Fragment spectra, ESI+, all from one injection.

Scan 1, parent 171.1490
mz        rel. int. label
171.1492  1000      precursor
89.0709   906       C3H9N2O+ (loss of C6H10)
72.0446   585       C3H6NO+ (loss of C6H13N)
83.0856   178       C6H11+ (loss of C3H8N2O)
148.9771  66
92.0493   59        C6H6N+ (loss of C3H13NO)
93.0572   59
55.0546   50        C4H7+ (loss of C5H12N2O)
130.9664  48
116.9718  43
ID: [M+H]+ of C9H18N2O; best candidate, uncertain: 3-Cyclohexyl-1,1-dimethylurea, CN(C)C(=O)NC1CCCCC1. RT = 7.6 min.
Candidates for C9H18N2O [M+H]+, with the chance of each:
  0.58 3-Cyclohexyl-1,1-dimethylurea, CN(C)C(=O)NC1CCCCC1
  0.42 something else

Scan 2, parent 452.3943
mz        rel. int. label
89.0597   1000
133.0858  716
239.1487  546       C10H23O6+
177.1124  107
151.0962  58        C6H15O4+
195.1235  29
ID: [M+NH4]+ of C24H50O6; probably CCCCCCCCCCCCCCOCCOCCOCCOCCOCCO or a near isomer. Class: Organooxygen compounds. RT = 7.6 min.
Candidates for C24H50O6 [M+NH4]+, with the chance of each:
  0.74 CCCCCCCCCCCCCCOCCOCCOCCOCCOCCO
  0.26 something else

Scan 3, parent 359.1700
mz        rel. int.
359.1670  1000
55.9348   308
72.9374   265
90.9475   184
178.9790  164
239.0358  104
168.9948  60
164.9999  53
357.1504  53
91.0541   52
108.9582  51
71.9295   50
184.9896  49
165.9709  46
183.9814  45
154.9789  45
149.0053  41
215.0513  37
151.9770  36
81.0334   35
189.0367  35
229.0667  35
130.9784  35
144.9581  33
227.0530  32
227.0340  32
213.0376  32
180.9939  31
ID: Probably not a sample metabolite as such: iron adduct ion, FeC17H35O2S+. RT = 7.6 min

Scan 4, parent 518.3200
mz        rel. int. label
104.1070  1000      C5H14NO+
459.2484  386       C21H41NaO7P+ (loss of C3H9N)
146.9819  229       C2H5NaO4P+
86.0963   108       C5H12N+
328.2424  73
176.9920  71        C3H7NaO5P+
505.7144  70
301.1123  70
366.7050  67
397.4133  65
56.0276   49
ID: Probably LPC 16:0, C24H50NO7P, as [M+Na]+. RT = 7.7 min

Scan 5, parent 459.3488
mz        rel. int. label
165.0910  1000      C10H13O2+
205.1226  174       C13H17O2+
81.0700   144       C6H9+
149.0959  90        C10H13O+
191.1073  76        C12H15O2+
95.0856   71        C7H11+
203.1060  68        C13H15O2+
83.0860   52        C6H11+
177.0911  49        C11H13O2+
365.3024  49
244.0688  47
97.1016   46        C7H13+
413.3449  45
441.3372  45        C29H45O3+ (loss of H2O)
109.1016  44        C8H13+
419.1192  42
ID: C29H47O4+; most likely C29H46O4 as [M+H]+. No structure assigned. RT = 7.7 min.
Candidates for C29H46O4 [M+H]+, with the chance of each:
  0.09 CC(=CCCC(C)CCCC(C)CCCC1(C)CCc2c(C)c(O)c(C)c(C)c2O1)C(=O)O (in silico)
  0.07 Cc1c(C)c2c(c(C=O)c1O)CCC(C)(C(=O)CCC(C)CCCC(C)CCCC(C)C)O2
  0.04 Cc1c(C)c2c(c(C)c1OCCCCC(=O)O)CCC(C)(C=CCC(C)CCCC(C)C)O2
  0.80 something else

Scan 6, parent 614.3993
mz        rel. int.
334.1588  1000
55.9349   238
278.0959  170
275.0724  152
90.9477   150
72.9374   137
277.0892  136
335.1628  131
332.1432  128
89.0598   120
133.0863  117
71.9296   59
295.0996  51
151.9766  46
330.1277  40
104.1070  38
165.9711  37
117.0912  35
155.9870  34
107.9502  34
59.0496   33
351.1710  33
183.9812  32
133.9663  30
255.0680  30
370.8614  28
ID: Low-mass fragments fit 133.0863 C6H13O3+, 89.0598 C4H9O2+. RT = 7.7 min

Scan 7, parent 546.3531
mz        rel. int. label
104.1070  1000      C5H14NO+
487.2796  350       C23H45NaO7P+ (loss of C3H9N)
146.9819  198       C2H5NaO4P+
86.0965   162       C5H12N+
341.3055  86        C21H41O3+
546.3500  57        precursor
488.2849  54
155.0107  49
207.0419  38
ID: C26H54NNaO7P+; most likely C26H54NO7P as [M+Na]+. No structure assigned. Class: Glycerophospholipids. RT = 7.7 min

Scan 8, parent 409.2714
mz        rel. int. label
169.0260  1000      C4H10O5P+
112.9998  812       CH6O4P+
97.1010   127       C7H13+
83.0857   90        C6H11+
57.0341   73        C3H5O+
69.0701   58        C5H9+
55.0548   40
95.0855   39
57.0705   38
85.1012   35
111.1171  31
195.1226  27
403.0974  26
81.0701   24
185.0678  23
177.9874  23
71.0859   22
ID: C20H42O6P+; most likely C20H41O6P as [M+H]+. No structure assigned. RT = 7.7 min.
Candidates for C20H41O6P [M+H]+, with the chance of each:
  0.19 CCCCCCCCCCCCCCCC1OCC(COP(=O)(O)OC)O1 (in silico)
  0.81 something else

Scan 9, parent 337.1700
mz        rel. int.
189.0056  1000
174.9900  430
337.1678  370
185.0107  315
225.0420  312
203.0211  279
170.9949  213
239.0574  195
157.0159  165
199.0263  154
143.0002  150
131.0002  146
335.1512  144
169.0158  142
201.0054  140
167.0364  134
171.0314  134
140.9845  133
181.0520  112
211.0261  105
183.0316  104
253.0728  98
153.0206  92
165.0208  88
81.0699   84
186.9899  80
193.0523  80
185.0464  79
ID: Probably not a sample metabolite as such: nickel adduct ion, NiC15H35O2S+. RT = 7.7 min

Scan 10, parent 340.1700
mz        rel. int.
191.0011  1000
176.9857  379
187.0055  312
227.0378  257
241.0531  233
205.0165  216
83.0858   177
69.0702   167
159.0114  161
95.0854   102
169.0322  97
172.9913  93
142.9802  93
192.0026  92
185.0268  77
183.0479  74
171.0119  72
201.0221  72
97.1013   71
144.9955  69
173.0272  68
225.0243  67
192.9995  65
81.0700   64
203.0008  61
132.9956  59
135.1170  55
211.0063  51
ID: Low-mass fragments fit 135.1170 C10H15+, 97.1013 C7H13+, 95.0854 C7H11+, 83.0858 C6H11+, 81.0700 C6H9+, 69.0702 C5H9+. RT = 7.7 min

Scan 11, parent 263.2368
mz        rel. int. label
263.2369  1000      precursor
95.0855   652       C7H11+ (loss of C11H20O)
81.0701   548       C6H9+ (loss of C12H22O)
245.2265  390       C18H29+ (loss of H2O)
109.1013  382       C8H13+ (loss of C10H18O)
67.0546   324       C5H7+ (loss of C13H24O)
123.1168  218       C9H15+ (loss of C9H16O)
133.1012  189       C10H13+ (loss of C8H18O)
121.1012  182       C9H13+ (loss of C9H18O)
93.0699   180       C7H9+ (loss of C11H22O)
107.0854  166       C8H11+ (loss of C10H20O)
161.1326  165       C12H17+ (loss of C6H14O)
135.1166  162       C10H15+ (loss of C8H16O)
147.1170  134       C11H15+ (loss of C7H16O)
83.0857   130       C6H11+ (loss of C12H20O)
119.0855  129       C9H11+ (loss of C9H20O)
175.1481  122       C13H19+ (loss of C5H12O)
137.1324  118       C10H17+ (loss of C8H14O)
149.1327  116       C11H17+ (loss of C7H14O)
163.1480  111       C12H19+ (loss of C6H12O)
105.0699  107       C8H9+ (loss of C10H22O)
69.0702   106       C5H9+ (loss of C13H22O)
97.1012   85        C7H13+ (loss of C11H18O)
79.0545   80        C6H7+ (loss of C12H24O)
57.0702   76        C4H9+
91.0540   75        C7H7+ (loss of C11H24O)
189.1633  46        C14H21+ (loss of C4H10O)
71.0856   44        C5H11+ (loss of C13H20O)
ID: Ion formula C18H31O+; adduct and structure open. RT = 7.8 min

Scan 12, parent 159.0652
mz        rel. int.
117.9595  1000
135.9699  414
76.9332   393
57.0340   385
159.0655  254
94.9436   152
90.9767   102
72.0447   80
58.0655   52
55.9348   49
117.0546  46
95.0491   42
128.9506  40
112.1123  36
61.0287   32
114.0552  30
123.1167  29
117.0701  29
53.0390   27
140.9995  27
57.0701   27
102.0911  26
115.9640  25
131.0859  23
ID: Ion formula probably C7H11O4+. This scan alone may not settle the call. RT = 7.8 min

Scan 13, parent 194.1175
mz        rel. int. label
194.1176  1000      precursor
135.0440  739       C8H7O2+ (loss of C3H9N)
58.0656   216       C3H8N+ (loss of C8H8O2)
107.0490  28
ID: [M]+ of C11H16NO2; best candidate, uncertain: (4-carboxyphenyl)methyl-trimethylazanium, C[N+](C)(C)Cc1ccc(C(=O)O)cc1. RT = 7.8 min.
Candidates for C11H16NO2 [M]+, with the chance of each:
  0.58 (4-carboxyphenyl)methyl-trimethylazanium, C[N+](C)(C)Cc1ccc(C(=O)O)cc1
  0.06 (3-carboxyphenyl)methyl-trimethylazanium, C[N+](C)(C)Cc1cccc(C(=O)O)c1
  0.36 something else

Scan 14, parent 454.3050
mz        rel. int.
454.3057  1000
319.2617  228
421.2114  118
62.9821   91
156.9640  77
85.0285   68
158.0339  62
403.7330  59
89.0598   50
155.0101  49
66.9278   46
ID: Low-mass fragments fit 89.0598 C4H9O2+, 85.0285 C4H5O2+. RT = 7.8 min

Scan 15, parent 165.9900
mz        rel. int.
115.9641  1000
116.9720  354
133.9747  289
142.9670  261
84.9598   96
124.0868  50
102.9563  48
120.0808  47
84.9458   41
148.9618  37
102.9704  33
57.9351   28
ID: Reads as inorganic or metal-containing ion. RT = 7.8 min

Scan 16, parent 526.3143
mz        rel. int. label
341.3053  1000      C21H41O3+ (loss of C3H8NO6P)
88.0394   766       C3H6NO2+
106.0499  483       C3H8NO3+
155.0100  391       C3H8O5P+
184.0740  299       C5H15NO4P+
89.0598   199       C4H9O2+
71.0858   199       C5H11+
60.0447   167       C2H6NO+
57.0703   160       C4H9+
98.9841   151       H4O4P+
342.3071  96
104.1070  89        C5H14NO+
173.0206  84        C3H10O6P+
185.0767  81
133.0860  79        C6H13O3+
421.2724  73        C21H42O6P+ (loss of C3H7NO3)
85.1014   69        C6H13+
341.3429  62
97.1012   61        C7H13+
67.0545   57        C5H7+
354.3007  57        C21H40NO3+ (loss of C3H9O6P)
95.0857   54        C7H11+
382.8576  42
81.0701   42        C6H9+
473.3463  37
120.0305  36
ID: A weak lead: LPS 18:0, C24H48NO9P, [M+H]+. RT = 8.0 min

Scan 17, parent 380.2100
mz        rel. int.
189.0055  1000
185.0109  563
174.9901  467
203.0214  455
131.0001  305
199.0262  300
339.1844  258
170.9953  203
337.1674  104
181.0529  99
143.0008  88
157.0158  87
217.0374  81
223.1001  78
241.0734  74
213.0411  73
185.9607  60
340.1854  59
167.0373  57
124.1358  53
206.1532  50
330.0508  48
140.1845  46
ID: Reads as metal adduct ion. RT = 8.2 min

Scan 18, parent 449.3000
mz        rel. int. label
183.0417  1000      C5H12O5P+
155.0104  930       C3H8O5P+
98.9842   475       H4O4P+
64.9775   80
429.1513  79
249.9306  74
386.0469  69
136.9999  68        C3H6O4P+
180.9191  66
ID: A weak lead: LPA O-20:2, C23H45O6P, [M+H]+. This scan alone may not settle the call. RT = 8.2 min

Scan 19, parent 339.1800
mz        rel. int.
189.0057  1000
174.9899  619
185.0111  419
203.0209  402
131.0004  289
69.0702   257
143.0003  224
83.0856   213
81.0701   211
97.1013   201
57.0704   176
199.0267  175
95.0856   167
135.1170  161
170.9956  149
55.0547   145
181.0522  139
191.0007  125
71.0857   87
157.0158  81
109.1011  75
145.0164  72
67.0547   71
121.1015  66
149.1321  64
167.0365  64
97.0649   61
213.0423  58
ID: Low-mass fragments fit 149.1321 C11H17+, 135.1170 C10H15+, 121.1015 C9H13+, 109.1011 C8H13+, 97.1013 C7H13+, 97.0649 C6H9O+, 95.0856 C7H11+, 83.0856 C6H11+, 81.0701 C6H9+, 71.0857 C5H11+, 69.0702 C5H9+, 67.0547 C5H7+, 57.0704 C4H9+, 55.0547 C4H7+. RT = 8.2 min

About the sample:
Organism: Mus musculus
Acquired on: Q Exactive
Study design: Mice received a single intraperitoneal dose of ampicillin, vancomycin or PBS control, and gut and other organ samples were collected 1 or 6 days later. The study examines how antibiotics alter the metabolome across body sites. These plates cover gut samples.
Sample metadata: method: reverse phase C18, positive ESI, Q Exactive; extract: methanol-water (1:1); material: caecum
Dataset: ABX 3D Mouse Plates 1-16
MassIVE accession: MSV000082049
